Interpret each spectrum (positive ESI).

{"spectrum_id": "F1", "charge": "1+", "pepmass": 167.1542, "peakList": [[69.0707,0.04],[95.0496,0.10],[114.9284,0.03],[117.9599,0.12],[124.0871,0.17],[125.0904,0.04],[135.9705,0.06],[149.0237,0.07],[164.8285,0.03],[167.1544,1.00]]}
No confident match or formula. Elutes at 158 s.

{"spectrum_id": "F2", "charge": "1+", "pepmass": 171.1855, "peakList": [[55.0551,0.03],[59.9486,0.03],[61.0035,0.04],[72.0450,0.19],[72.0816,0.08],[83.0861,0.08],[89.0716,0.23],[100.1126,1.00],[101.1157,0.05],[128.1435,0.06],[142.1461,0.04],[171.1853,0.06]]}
Likely formula C10H22N2 ([M+H]+, ion C10H23N2+). Elutes at 160 s.
Peak formulas, by exact mass: 171.1853: C10H23N2+ (precursor); 128.1435: C8H18N+; 100.1126: C6H14N+; 83.0861: C6H11+; 72.0816: C4H10N+

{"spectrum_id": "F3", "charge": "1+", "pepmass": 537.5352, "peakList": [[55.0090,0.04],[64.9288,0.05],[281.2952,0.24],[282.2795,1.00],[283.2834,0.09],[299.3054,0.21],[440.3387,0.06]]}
[M+H]+ of C34H68N2O2; a weak lead is N-[2-(hexadecanoylamino)ethyl]hexadecanamide, CCCCCCCCCCCCCCCC(=O)NCCNC(=O)CCCCCCCCCCCCCCC or something close to it. Class: Fatty Acyls. Elutes at 160 s.
Peak formulas, by exact mass: 299.3054: C18H39N2O+; 282.2795: C18H36NO+; 281.2952: C18H37N2+
Chance of each structure for C34H68N2O2 [M+H]+: N-[2-(hexadecanoylamino)ethyl]hexadecanamide, CCCCCCCCCCCCCCCC(=O)NCCNC(=O)CCCCCCCCCCCCCCC: 0.39; something else: 0.61

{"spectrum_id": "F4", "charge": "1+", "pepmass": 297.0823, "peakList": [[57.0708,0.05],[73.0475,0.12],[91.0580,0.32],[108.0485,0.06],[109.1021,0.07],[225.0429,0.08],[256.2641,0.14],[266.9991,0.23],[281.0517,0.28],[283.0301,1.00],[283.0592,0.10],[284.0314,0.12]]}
Likely iron adduct ion: FeC10H25O4S+. Elutes at 161 s.

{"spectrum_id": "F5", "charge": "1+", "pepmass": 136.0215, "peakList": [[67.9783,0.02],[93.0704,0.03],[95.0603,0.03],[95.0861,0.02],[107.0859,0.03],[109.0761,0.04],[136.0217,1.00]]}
Tentative composition C7H6NS+. A better scan would help confirm this. Elutes at 161 s.

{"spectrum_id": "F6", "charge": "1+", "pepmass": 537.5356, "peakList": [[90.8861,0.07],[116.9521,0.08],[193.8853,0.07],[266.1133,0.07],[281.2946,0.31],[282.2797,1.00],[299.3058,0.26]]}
[M+H]+ of C34H68N2O2; a weak lead is N-[2-(hexadecanoylamino)ethyl]hexadecanamide, CCCCCCCCCCCCCCCC(=O)NCCNC(=O)CCCCCCCCCCCCCCC or something close to it. Class: Fatty Acyls. Elutes at 190 s.
Peak formulas, by exact mass: 299.3058: C18H39N2O+; 282.2797: C18H36NO+; 281.2946: C18H37N2+
Chance of each structure for C34H68N2O2 [M+H]+: N-[2-(hexadecanoylamino)ethyl]hexadecanamide, CCCCCCCCCCCCCCCC(=O)NCCNC(=O)CCCCCCCCCCCCCCC: 0.42; 2-hexyl-N-[2-(2-hexyldecanoylamino)ethyl]decanamide, CCCCCCCCC(CCCCCC)C(=O)NCCNC(=O)C(CCCCCC)CCCCCCCC: 0.04; something else: 0.54

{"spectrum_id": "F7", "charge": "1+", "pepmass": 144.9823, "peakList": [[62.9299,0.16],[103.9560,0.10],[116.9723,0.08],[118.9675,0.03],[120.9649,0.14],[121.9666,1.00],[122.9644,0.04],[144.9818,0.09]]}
Likely inorganic or metal-containing ion. Elutes at 309 s.

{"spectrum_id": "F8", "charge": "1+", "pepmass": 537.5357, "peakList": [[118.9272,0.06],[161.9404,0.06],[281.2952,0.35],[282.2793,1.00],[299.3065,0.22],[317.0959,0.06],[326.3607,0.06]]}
[M+H]+ of C34H68N2O2; a weak lead is N-[2-(hexadecanoylamino)ethyl]hexadecanamide, CCCCCCCCCCCCCCCC(=O)NCCNC(=O)CCCCCCCCCCCCCCC or something close to it. Class: Fatty Acyls. Elutes at 318 s.
Peak formulas, by exact mass: 299.3065: C18H39N2O+; 282.2793: C18H36NO+; 281.2952: C18H37N2+
Chance of each structure for C34H68N2O2 [M+H]+: N-[2-(hexadecanoylamino)ethyl]hexadecanamide, CCCCCCCCCCCCCCCC(=O)NCCNC(=O)CCCCCCCCCCCCCCC: 0.42; 2-hexyl-N-[2-(2-hexyldecanoylamino)ethyl]decanamide, CCCCCCCCC(CCCCCC)C(=O)NCCNC(=O)C(CCCCCC)CCCCCCCC: 0.04; something else: 0.54

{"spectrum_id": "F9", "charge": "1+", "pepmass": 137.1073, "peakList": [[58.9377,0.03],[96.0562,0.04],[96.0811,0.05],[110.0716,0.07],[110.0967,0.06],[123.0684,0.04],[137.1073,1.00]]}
Tentative composition C8H13N2+. Elutes at 343 s.

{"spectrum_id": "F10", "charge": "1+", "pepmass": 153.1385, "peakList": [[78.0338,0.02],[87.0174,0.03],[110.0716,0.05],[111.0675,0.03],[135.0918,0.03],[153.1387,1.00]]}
Tentative composition C9H17N2+. Elutes at 344 s.

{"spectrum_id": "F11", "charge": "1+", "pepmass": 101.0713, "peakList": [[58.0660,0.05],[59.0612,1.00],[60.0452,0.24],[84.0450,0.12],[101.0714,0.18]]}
Likely formula C4H8N2O ([M+H]+, ion C4H9N2O+). Elutes at 346 s.
Peak formulas, by exact mass: 101.0714: C4H9N2O+ (precursor); 84.0450: C4H6NO+; 60.0452: C2H6NO+; 59.0612: C2H7N2+; 58.0660: C3H8N+
Chance of each structure for C4H8N2O [M+H]+: N-(1-aminoethenyl)acetamide, C=C(N)NC(C)=O: 0.09; N-(methyliminomethyl)acetamide, CN=CNC(C)=O: 0.07; something else: 0.84

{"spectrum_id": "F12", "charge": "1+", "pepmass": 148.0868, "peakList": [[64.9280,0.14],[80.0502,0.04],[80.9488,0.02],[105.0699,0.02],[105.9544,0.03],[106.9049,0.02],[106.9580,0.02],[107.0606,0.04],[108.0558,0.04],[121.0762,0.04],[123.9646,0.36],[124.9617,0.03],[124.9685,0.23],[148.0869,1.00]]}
Tentative composition C8H10N3+. Elutes at 346 s.

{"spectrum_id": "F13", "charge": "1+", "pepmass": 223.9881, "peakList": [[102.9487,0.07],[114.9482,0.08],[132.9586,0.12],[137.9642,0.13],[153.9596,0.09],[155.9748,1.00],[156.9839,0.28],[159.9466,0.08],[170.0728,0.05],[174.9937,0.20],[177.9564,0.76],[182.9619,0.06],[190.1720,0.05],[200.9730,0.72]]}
Likely inorganic or metal-containing ion. Elutes at 347 s.

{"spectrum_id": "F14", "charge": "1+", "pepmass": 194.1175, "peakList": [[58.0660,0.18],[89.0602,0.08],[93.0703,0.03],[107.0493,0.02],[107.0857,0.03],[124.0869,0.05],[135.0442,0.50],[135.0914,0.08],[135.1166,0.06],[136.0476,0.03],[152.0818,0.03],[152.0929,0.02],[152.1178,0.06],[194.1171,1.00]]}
[M]+ of C11H16NO2; a weak lead is (4-carboxyphenyl)methyl-trimethylazanium, C[N+](C)(C)Cc1ccc(C(=O)O)cc1 or something close to it. Elutes at 347 s.
Peak formulas, by exact mass: 194.1171: C11H16NO2+ (precursor); 135.1166: C10H15+; 135.0442: C8H7O2+; 107.0857: C8H11+; 107.0493: C7H7O+; 93.0703: C7H9+; 58.0660: C3H8N+
Chance of each structure for C11H16NO2 [M]+: (4-carboxyphenyl)methyl-trimethylazanium, C[N+](C)(C)Cc1ccc(C(=O)O)cc1: 0.32; (3-carboxyphenyl)methyl-trimethylazanium, C[N+](C)(C)Cc1cccc(C(=O)O)c1: 0.06; something else: 0.62

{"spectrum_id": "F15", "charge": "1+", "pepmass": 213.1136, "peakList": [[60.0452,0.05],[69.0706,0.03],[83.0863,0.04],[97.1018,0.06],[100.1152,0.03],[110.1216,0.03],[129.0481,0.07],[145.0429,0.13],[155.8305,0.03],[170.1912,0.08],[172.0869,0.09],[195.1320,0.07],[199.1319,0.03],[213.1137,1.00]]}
Tentative composition C12H13N4+. This ion alone may not settle the call. Elutes at 348 s.

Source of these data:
Organism listed for the study: Rattus norvegicus
Instrument: Q Exactive
Preparation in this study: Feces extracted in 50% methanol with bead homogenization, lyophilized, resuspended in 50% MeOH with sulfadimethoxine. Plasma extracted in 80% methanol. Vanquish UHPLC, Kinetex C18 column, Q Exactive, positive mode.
Sample: method: wash method
Title: ONR Primary - Stool and Plasma
